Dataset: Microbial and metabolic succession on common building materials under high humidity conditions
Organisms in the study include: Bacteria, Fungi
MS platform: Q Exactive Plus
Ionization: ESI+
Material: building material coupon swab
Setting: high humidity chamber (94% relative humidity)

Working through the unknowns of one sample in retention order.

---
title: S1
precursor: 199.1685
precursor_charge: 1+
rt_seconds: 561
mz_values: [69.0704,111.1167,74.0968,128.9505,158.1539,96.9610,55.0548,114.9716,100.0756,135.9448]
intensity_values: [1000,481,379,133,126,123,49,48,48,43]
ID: C12H23O2+; most likely C12H22O2 as [M+H]+. No structure assigned. This scan alone may not settle the call.
Assigned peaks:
- 55.0548: C4H7+ (loss of C8H16O2)
- 69.0704: C5H9+ (loss of C7H14O2)
- 111.1167: C8H15+ (loss of C4H8O2)

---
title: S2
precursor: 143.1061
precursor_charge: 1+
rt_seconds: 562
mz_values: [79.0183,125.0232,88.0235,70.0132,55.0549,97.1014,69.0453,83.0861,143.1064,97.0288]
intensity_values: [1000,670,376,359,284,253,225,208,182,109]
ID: C8H15O2+; most likely C8H14O2 as [M+H]+. No structure assigned. Some main peaks are unassigned, so the spectrum may be mixed.

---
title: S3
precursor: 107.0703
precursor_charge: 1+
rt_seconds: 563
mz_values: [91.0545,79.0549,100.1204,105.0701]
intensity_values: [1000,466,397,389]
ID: Composition C4H11O3+; not identified further. This scan alone may not settle the call.

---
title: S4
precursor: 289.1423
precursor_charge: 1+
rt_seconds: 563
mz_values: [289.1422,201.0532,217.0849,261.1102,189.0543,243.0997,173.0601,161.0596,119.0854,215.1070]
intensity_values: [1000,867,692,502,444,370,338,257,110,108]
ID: Composition C17H21O4+; not identified further.
Assigned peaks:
- 119.0854: C9H11+ (loss of C8H10O4)
- 161.0596: C10H9O2+ (loss of C7H12O2)
- 173.0601: C11H9O2+ (loss of C6H12O2)
- 189.0543: C11H9O3+ (loss of C6H12O)
- 215.1070: C14H15O2+ (loss of C3H6O2)
- 217.0849: C13H13O3+ (loss of C4H8O)
- 289.1422: C17H21O4+ precursor

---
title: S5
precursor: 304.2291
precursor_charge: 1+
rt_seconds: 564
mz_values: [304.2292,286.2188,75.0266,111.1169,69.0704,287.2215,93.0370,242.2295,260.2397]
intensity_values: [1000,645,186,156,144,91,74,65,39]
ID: Mass differences fit H2O to 286.2188. Candidate ion formulas, none certain: C16H34NO2S+, score 0.54. If right, neutral C16H33NO2S, [M+H]+. Under C16H34NO2S+: fragment formulas: 286.2188 C16H32NOS+, 260.2397 C15H34NS+, 111.1169 C8H15+, 93.0370 C3H9OS+, 75.0266 C3H7S+, 69.0704 C5H9+.

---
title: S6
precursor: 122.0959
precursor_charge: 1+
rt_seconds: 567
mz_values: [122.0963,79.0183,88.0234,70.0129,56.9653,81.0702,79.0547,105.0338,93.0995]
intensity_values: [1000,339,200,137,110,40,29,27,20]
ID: Composition C8H12N+; not identified further. This scan alone may not settle the call.

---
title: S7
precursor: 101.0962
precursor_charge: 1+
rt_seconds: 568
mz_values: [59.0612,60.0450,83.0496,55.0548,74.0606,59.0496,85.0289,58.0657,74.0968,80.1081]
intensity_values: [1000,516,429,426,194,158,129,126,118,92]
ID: C6H13O+; most likely C6H12O as [M+H]+. No structure assigned. Some main peaks are unassigned, so the spectrum may be mixed.

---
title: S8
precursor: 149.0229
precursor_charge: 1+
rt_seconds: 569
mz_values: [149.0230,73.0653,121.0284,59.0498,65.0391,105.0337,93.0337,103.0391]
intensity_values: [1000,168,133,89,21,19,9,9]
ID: Composition C8H5O3+; not identified further.

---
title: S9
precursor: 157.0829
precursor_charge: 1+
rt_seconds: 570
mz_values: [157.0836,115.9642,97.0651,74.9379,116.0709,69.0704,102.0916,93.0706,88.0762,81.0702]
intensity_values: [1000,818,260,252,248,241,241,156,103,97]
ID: Composition C6H14NaO3+; not identified further. Another ion of the same compound would help confirm this. Some main peaks are unassigned, so the spectrum may be mixed.

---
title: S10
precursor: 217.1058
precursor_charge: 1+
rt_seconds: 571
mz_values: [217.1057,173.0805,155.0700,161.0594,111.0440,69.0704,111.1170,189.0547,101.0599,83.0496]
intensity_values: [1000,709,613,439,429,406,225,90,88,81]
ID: Tentatively Lactone G (AA-DEG), O=C1CCCCC(=O)OCCOCCO1 (C10H16O5, [M+H]+).
Candidates, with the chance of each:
- 0.66 Lactone G (AA-DEG), O=C1CCCCC(=O)OCCOCCO1 as [M+H]+
- 0.07 bis(2-hydroxyethyl) hexanedioate, O=C(CCCCC(=O)OCCO)OCCO as [M+H-H2O]+
- 0.06 6-[2-(2-hydroxyethoxy)ethoxy]-6-oxohexanoic acid, O=C(O)CCCCC(=O)OCCOCCO as [M+H-H2O]+
- 0.21 other
Assigned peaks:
- 69.0704: C5H9+ (loss of C5H8O5)
- 83.0496: C5H7O+ (loss of C5H10O4)
- 101.0599: C5H9O2+ (loss of C5H8O3)
- 111.0440: C6H7O2+ (loss of C4H10O3)
- 111.1170: C8H15+ (loss of C2H2O5)
- 155.0700: C8H11O3+ (loss of C2H6O2)
- 173.0805: C8H13O4+ (loss of C2H4O)
- 217.1057: C10H17O5+ precursor

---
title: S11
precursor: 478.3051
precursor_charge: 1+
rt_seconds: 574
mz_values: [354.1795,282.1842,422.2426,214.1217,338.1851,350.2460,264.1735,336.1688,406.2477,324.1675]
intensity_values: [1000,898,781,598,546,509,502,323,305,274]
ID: Tentatively 29-hydroxyechinulin, C=CC(C)(C)c1[nH]c2c(CC=C(C)CO)cc(CC=C(C)C)cc2c1CC1NC(=O)C(C)NC1=O or a related isomer (C29H39N3O3, [M+H]+).
Assigned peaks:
- 214.1217: C14H16NO+
- 264.1735: C19H22N+
- 282.1842: C19H24NO+ (loss of C10H16N2O2)
- 338.1851: C20H24N3O2+ (loss of C9H16O)
- 354.1795: C20H24N3O3+ (loss of C9H16)
- 406.2477: C25H32N3O2+ (loss of C4H8O)
- 422.2426: C25H32N3O3+ (loss of C4H8)

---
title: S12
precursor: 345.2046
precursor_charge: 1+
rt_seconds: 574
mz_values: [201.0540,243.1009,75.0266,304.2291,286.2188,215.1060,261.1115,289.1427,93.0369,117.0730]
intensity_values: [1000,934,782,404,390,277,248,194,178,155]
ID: C21H29O4+; most likely C21H28O4 as [M+H]+. No structure assigned.
Assigned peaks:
- 201.0540: C12H9O3+ (loss of C9H20O)
- 215.1060: C14H15O2+ (loss of C7H14O2)
- 243.1009: C15H15O3+ (loss of C6H14O)
- 261.1115: C15H17O4+ (loss of C6H12)
- 289.1427: C17H21O4+ (loss of C4H8)

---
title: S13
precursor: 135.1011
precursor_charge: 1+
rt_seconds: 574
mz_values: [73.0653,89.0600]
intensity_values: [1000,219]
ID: Likely 2-(2-Ethoxyethoxy)ethanol, CCOCCOCCO (C6H14O3, [M+H]+). Likely class: Organooxygen compounds.
Candidates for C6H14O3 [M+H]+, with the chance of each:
- 0.80 2-(2-Ethoxyethoxy)ethanol, CCOCCOCCO
- 0.20 other
Assigned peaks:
- 73.0653: C4H9O+ (piece *CCOCC)
- 89.0600: C4H9O2+ (loss of C2H6O)

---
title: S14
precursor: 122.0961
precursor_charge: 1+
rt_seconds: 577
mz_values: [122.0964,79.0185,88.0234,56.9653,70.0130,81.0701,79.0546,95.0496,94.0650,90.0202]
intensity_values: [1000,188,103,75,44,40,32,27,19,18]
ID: Composition C8H12N+; not identified further. This scan alone may not settle the call.

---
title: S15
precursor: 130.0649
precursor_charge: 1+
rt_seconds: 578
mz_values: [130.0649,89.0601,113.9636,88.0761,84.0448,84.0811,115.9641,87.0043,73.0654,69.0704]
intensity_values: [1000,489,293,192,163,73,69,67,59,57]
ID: Tentative composition C9H8N+. The call may need more than this one scan.

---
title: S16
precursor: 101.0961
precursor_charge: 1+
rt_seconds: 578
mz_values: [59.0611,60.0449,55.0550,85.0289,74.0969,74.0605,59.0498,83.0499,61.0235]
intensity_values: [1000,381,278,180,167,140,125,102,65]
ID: Tentative composition C6H13O+. Some main peaks are unassigned, so the spectrum may be mixed.

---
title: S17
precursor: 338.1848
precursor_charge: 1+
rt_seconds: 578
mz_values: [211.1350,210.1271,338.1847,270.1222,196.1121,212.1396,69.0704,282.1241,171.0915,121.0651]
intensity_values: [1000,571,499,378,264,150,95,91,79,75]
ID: C20H24N3O2+; most likely C20H23N3O2 as [M+H]+. No structure assigned.
Assigned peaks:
- 69.0704: C5H9+
- 121.0651: C8H9O+
- 171.0915: C11H11N2+ (loss of C9H13NO2)
- 196.1121: C14H14N+ (loss of C6H10N2O2)
- 210.1271: C15H16N+ (loss of C5H8N2O2)
- 211.1350: C15H17N+•
- 282.1241: C16H16N3O2+ (loss of C4H8)
- 338.1847: C20H24N3O2+ precursor

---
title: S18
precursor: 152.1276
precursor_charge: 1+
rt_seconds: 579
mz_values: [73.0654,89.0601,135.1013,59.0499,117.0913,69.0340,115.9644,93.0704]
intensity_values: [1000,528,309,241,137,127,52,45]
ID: Likely 2-(2-Ethoxyethoxy)ethanol, CCOCCOCCO (C6H14O3, [M+NH4]+). Likely class: Organooxygen compounds.
Candidates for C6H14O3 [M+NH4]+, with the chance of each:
- 0.78 2-(2-Ethoxyethoxy)ethanol, CCOCCOCCO
- 0.22 other
Assigned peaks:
- 59.0499: C3H7O+ (loss of C3H11NO2)
- 69.0340: C4H5O+ (loss of C2H13NO2)
- 73.0654: C4H9O+ (piece *CCOCC)
- 89.0601: C4H9O2+ (loss of C2H9NO)
- 117.0913: C6H13O2+ (loss of H2O + NH3)
- 135.1013: C6H15O3+ (loss of NH3)

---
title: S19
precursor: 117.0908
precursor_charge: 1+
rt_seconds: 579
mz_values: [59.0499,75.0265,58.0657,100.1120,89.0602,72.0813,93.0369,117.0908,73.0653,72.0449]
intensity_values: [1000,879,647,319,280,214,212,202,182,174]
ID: Tentative composition C6H13O2+. Possibly formed in the source. Some main peaks are unassigned, so the spectrum may be mixed.

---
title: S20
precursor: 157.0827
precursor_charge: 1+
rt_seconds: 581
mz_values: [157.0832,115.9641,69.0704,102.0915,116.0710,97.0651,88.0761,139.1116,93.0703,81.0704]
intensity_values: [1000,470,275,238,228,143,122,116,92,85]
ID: Tentative composition C6H14NaO3+. Another ion of the same compound would help confirm this.

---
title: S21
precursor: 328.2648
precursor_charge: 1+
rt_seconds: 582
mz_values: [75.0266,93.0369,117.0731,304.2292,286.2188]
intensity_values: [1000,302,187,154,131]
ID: Mass differences fit C3H6 to 286.2188. Candidate ion formulas, none certain: C19H38NOS+, score 0.26.

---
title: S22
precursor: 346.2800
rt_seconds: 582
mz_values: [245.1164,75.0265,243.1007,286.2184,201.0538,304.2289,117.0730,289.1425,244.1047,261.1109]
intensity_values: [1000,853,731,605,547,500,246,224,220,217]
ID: Unassigned.

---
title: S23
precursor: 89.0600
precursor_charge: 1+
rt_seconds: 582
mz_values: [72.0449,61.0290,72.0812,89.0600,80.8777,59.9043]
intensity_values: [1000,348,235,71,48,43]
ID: Mass differences fit C2H4 to 61.0290. Low-mass fragments fit 61.0290 C2H5O2+.

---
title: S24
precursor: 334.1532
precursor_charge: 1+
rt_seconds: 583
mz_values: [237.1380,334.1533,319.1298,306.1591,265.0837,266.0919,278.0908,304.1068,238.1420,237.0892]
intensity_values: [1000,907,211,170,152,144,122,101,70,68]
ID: Mass differences fit CO to 306.1591, C4H8 to 278.0908, C5H8 to 266.0919. Candidate ion formulas, none certain: C20H20N3O2+, score 0.22.

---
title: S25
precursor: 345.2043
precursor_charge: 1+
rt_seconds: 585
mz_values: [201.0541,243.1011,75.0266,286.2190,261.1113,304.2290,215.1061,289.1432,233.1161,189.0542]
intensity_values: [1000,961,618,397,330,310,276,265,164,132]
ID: C21H29O4+; most likely C21H28O4 as [M+H]+. No structure assigned.
Assigned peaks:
- 189.0542: C11H9O3+ (loss of C10H20O)
- 201.0541: C12H9O3+ (loss of C9H20O)
- 215.1061: C14H15O2+ (loss of C7H14O2)
- 233.1161: C14H17O3+ (loss of C7H12O)
- 243.1011: C15H15O3+ (loss of C6H14O)
- 261.1113: C15H17O4+ (loss of C6H12)
- 289.1432: C17H21O4+ (loss of C4H8)

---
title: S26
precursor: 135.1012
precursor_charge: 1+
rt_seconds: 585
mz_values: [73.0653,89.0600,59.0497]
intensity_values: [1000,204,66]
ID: Likely 2-(2-Ethoxyethoxy)ethanol, CCOCCOCCO (C6H14O3, [M+H]+). Likely class: Organooxygen compounds.
Candidates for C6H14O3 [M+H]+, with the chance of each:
- 0.80 2-(2-Ethoxyethoxy)ethanol, CCOCCOCCO
- 0.20 other
Assigned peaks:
- 59.0497: C3H7O+ (loss of C3H8O2)
- 73.0653: C4H9O+ (piece *CCOCC)
- 89.0600: C4H9O2+ (loss of C2H6O)

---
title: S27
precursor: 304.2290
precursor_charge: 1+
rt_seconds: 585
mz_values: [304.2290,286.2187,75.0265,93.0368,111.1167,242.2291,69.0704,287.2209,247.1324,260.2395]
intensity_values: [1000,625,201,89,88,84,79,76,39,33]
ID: Mass differences fit H2O to 286.2187. Low-mass fragments fit 111.1167 C8H15+, 69.0704 C5H9+. Candidate ion formulas, none certain: C16H34NO2S+, score 0.47.

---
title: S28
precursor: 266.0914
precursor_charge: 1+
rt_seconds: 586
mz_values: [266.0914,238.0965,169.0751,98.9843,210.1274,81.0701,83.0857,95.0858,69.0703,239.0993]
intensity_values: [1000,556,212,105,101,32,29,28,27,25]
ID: C15H12N3O2+; most likely C15H11N3O2 as [M+H]+. No structure assigned. This scan alone may not settle the call.
Candidates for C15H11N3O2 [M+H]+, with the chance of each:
- 0.11 Cc1cc(=O)c2c(ccc3[nH]c(-c4ccco4)nc32)[nH]1
- 0.04 7-amino-2-(2-aminophenyl)quinoline-5,8-dione, NC1=CC(=O)c2ccc(-c3ccccc3N)nc2C1=O
- 0.85 other
Assigned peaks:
- 169.0751: C11H9N2+ (loss of C4H3NO2)
- 238.0965: C14H12N3O+ (loss of CO)
- 266.0914: C15H12N3O2+ precursor

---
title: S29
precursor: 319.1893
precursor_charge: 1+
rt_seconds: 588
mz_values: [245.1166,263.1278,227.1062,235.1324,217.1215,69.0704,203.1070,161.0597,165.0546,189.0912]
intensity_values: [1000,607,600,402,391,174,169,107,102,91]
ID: C19H27O4+; most likely C19H26O4 as [M+H]+. No structure assigned.
Assigned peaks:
- 69.0704: C5H9+
- 161.0597: C10H9O2+ (loss of C9H18O2)
- 165.0546: C9H9O3+ (loss of C10H18O)
- 189.0912: C12H13O2+ (loss of C7H14O2)
- 203.1070: C13H15O2+ (loss of C6H12O2)
- 217.1215: C14H17O2+ (loss of C5H10O2)
- 235.1324: C14H19O3+ (loss of C5H8O)
- 245.1166: C15H17O3+ (loss of C4H10O)
- 263.1278: C15H19O4+ (loss of C4H8)

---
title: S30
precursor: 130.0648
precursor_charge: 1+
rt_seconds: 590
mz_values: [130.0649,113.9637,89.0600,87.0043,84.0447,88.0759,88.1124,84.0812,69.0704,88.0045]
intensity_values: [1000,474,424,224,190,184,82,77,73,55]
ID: Low-mass fragments fit 89.0600 C4H9O2+, 69.0704 C5H9+. Often a marker: 89.0600 (polyethylene glycol unit); isomers are possible.
